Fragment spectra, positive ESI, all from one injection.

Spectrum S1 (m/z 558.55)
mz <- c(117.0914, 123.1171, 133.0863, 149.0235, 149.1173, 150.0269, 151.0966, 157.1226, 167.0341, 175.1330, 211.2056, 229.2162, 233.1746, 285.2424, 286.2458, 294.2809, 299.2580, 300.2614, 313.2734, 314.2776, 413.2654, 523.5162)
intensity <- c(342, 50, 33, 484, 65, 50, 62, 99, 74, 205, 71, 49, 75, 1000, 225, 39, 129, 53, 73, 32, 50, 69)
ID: By mass alone: 149.1173 C7H17O3+, 123.1171 C9H15+, 117.0914 C6H13O2+. No formula scored well. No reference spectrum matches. Observed at 3691 s.

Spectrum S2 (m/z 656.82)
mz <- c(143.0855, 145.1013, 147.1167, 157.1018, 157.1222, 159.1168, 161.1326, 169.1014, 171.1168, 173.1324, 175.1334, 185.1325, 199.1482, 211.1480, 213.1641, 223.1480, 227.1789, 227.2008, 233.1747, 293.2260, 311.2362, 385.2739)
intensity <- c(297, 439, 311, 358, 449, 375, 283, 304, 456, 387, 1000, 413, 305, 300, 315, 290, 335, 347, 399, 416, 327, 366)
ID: By mass alone: 169.1014 C13H13+, 161.1326 C12H17+, 157.1018 C12H13+, 145.1013 C11H13+, 143.0855 C11H11+. No formula scored well. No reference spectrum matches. Observed at 3694 s.

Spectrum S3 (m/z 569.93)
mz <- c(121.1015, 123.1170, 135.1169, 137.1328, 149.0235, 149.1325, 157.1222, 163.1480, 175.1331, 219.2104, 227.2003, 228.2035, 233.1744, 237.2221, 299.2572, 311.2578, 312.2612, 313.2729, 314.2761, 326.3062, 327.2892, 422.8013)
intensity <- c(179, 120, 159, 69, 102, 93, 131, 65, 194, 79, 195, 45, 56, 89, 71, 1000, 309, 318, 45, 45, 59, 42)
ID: By mass alone: 137.1328 C10H17+, 135.1169 C10H15+, 123.1170 C9H15+, 121.1015 C9H13+. No formula scored well. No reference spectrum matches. Observed at 3697 s.

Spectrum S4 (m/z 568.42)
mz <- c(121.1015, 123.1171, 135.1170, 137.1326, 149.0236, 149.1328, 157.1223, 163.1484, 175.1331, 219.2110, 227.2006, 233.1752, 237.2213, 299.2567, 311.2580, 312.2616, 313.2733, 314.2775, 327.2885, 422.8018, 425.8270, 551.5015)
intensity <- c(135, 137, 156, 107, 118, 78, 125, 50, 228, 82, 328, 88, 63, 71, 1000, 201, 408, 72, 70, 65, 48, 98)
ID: By mass alone: 163.1484 C12H19+, 149.1328 C11H17+, 137.1326 C10H17+, 135.1170 C10H15+, 123.1171 C9H15+, 121.1015 C9H13+. No formula scored well. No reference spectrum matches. Observed at 3690 s.

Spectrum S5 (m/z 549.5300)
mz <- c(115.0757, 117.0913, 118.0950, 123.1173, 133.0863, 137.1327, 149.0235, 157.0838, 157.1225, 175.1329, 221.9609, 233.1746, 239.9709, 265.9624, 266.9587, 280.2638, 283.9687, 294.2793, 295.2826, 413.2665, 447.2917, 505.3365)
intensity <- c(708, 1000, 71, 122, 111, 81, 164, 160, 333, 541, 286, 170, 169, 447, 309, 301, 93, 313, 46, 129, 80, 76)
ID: By mass alone: 137.1327 C10H17+, 123.1173 C9H15+, 117.0913 C6H13O2+, 115.0757 C6H11O2+. No formula scored well. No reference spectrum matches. Observed at 3693 s.

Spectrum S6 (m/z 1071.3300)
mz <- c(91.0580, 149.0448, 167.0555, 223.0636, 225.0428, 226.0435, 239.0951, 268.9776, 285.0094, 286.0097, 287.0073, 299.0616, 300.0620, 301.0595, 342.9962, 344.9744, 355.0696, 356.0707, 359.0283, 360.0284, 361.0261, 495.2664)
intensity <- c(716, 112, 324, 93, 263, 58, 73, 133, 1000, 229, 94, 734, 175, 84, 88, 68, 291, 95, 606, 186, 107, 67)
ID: Likely siloxane background ion. Estimated probability 0.95. Observed at 3689 s.

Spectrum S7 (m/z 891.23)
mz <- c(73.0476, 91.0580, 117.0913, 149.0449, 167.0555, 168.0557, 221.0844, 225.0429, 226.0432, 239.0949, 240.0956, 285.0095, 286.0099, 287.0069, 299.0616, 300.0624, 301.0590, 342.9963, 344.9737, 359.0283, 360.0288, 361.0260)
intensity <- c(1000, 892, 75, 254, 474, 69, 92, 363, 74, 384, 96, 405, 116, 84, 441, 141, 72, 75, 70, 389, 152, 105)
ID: Likely siloxane background ion. Estimated probability 0.95. Observed at 3695 s.

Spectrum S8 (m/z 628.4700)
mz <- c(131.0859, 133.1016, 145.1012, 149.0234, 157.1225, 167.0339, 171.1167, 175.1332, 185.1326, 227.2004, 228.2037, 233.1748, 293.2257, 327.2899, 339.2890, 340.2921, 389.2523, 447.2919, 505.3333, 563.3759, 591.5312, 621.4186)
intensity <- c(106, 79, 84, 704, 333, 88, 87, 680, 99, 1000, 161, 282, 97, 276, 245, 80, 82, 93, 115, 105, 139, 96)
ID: By mass alone: 131.0859 C10H11+. No formula scored well. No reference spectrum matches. Observed at 3692 s.

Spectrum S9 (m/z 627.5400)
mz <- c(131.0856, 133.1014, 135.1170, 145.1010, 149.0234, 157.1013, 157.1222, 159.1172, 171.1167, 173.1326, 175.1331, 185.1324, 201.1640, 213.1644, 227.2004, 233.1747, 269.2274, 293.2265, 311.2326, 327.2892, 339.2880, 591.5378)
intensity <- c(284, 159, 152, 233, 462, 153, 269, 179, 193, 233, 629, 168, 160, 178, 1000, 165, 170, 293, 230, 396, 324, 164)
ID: By mass alone: 173.1326 C13H17+, 159.1172 C12H15+, 157.1013 C12H13+, 135.1170 C10H15+, 131.0856 C10H11+. No formula scored well. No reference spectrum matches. Observed at 3698 s.

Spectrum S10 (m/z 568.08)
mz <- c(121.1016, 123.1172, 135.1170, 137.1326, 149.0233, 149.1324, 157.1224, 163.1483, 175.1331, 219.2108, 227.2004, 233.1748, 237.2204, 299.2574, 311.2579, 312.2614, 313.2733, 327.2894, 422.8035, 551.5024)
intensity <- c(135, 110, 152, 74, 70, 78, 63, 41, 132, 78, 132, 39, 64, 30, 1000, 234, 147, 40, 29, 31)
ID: By mass alone: 137.1326 C10H17+, 135.1170 C10H15+, 123.1172 C9H15+, 121.1016 C9H13+. No formula scored well. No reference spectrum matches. Observed at 3698 s.

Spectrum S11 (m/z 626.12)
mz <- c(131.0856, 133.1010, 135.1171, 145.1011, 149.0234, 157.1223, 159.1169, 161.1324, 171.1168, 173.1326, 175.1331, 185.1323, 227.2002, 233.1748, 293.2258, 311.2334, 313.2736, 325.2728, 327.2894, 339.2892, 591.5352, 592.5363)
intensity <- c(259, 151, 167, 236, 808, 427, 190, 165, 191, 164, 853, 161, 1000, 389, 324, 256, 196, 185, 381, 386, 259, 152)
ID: By mass alone: 173.1326 C13H17+, 159.1169 C12H15+, 135.1171 C10H15+, 131.0856 C10H11+. No formula scored well. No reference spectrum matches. Observed at 3697 s.

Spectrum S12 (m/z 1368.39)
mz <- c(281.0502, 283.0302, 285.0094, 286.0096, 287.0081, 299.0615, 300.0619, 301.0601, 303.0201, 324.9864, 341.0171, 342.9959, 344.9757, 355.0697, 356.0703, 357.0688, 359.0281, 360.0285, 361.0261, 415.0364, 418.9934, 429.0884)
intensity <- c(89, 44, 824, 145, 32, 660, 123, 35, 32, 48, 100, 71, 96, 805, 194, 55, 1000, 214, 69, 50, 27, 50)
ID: Likely siloxane background ion. Estimated probability 0.95. Observed at 3697 s.

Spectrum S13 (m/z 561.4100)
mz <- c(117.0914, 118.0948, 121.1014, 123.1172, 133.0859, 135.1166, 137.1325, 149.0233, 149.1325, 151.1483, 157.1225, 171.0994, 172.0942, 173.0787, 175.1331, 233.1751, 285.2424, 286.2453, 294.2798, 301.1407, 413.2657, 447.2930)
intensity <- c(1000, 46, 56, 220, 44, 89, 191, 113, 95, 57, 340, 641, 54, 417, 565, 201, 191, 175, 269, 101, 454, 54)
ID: By mass alone: 151.1483 C11H19+, 137.1325 C10H17+, 123.1172 C9H15+, 121.1014 C9H13+, 117.0914 C6H13O2+. No formula scored well. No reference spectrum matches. Observed at 3689 s.

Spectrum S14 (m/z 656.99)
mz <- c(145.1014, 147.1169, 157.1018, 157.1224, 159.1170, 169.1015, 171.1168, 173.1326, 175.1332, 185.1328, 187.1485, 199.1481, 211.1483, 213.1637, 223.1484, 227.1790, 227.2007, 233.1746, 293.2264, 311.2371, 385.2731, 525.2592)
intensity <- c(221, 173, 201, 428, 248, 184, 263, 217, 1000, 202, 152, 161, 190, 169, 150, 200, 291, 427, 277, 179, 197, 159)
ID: By mass alone: 173.1326 C13H17+, 169.1015 C13H13+, 159.1170 C12H15+, 157.1018 C12H13+, 147.1169 C11H15+, 145.1014 C11H13+. No formula scored well. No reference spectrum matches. Observed at 3688 s.

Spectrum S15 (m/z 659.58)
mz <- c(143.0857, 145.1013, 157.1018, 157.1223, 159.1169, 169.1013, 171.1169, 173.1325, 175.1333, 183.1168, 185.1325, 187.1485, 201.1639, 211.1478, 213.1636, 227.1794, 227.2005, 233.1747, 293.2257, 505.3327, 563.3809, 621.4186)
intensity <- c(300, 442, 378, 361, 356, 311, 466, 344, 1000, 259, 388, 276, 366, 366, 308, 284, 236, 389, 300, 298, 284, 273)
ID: By mass alone: 171.1169 C13H15+, 169.1013 C13H13+, 159.1169 C12H15+, 157.1018 C12H13+, 145.1013 C11H13+, 143.0857 C11H11+. No formula scored well. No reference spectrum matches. Observed at 3699 s.

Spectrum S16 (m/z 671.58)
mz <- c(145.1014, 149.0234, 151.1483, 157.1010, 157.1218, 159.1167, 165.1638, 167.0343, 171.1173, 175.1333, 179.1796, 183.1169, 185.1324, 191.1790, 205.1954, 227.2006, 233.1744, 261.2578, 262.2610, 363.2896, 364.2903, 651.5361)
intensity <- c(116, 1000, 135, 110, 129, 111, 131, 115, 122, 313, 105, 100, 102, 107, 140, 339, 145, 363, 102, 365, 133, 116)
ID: By mass alone: 171.1173 C13H15+, 151.1483 C11H19+, 145.1014 C11H13+. No formula scored well. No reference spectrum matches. Observed at 3697 s.

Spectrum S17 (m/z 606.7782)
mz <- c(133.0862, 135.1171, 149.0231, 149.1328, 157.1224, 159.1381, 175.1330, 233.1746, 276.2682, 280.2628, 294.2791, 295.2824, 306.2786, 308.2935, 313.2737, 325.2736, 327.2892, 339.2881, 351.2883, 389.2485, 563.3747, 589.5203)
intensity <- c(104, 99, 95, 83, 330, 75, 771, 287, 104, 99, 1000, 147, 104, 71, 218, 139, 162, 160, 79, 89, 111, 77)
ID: By mass alone: 149.1328 C11H17+, 135.1171 C10H15+. No formula scored well. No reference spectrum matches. Observed at 3699 s.

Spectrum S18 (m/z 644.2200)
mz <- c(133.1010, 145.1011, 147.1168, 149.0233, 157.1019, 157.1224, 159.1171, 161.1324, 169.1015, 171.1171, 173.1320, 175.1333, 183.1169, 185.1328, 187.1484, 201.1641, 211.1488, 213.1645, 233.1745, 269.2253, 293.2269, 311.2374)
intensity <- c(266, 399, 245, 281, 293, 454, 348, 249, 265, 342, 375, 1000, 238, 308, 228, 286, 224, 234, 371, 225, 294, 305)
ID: By mass alone: 171.1171 C13H15+, 169.1015 C13H13+, 159.1171 C12H15+, 157.1019 C12H13+. No formula scored well. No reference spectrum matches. Observed at 3691 s.

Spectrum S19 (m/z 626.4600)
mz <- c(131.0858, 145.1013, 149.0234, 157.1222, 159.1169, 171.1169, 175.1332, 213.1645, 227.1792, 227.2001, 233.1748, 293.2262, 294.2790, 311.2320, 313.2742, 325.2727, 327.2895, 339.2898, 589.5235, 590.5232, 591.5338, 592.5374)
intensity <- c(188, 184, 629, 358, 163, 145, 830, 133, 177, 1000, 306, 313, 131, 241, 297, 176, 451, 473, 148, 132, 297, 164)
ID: By mass alone: 145.1013 C11H13+, 131.0858 C10H11+. No formula scored well. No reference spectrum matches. Observed at 3696 s.

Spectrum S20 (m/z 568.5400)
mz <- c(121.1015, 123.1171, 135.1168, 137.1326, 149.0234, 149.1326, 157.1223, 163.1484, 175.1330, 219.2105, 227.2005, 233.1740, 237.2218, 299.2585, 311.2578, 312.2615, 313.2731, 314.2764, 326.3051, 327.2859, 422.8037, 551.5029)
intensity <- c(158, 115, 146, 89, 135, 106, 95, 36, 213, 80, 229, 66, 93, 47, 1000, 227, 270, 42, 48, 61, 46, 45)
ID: By mass alone: 149.1326 C11H17+, 137.1326 C10H17+, 135.1168 C10H15+, 123.1171 C9H15+, 121.1015 C9H13+. No formula scored well. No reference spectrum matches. Observed at 3693 s.

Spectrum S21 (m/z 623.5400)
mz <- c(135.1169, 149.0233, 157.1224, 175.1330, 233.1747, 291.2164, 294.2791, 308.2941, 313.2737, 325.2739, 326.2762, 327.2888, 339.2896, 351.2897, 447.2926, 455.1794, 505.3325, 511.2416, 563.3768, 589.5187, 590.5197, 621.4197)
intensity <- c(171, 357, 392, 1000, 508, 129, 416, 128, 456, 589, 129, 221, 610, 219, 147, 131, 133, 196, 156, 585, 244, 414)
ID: By mass alone: 135.1169 C10H15+. No formula scored well. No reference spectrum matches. Observed at 3690 s.

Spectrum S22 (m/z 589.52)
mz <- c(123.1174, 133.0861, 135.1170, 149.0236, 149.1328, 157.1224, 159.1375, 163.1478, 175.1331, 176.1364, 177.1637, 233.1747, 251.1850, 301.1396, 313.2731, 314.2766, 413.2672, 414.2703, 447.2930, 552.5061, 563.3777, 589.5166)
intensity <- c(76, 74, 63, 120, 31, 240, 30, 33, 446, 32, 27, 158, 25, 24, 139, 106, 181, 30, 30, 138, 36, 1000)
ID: By mass alone: 149.1328 C11H17+, 135.1170 C10H15+, 123.1174 C9H15+. No formula scored well. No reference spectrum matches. Observed at 3694 s.

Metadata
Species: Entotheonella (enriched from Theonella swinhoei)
MS platform: Q Exactive
Study: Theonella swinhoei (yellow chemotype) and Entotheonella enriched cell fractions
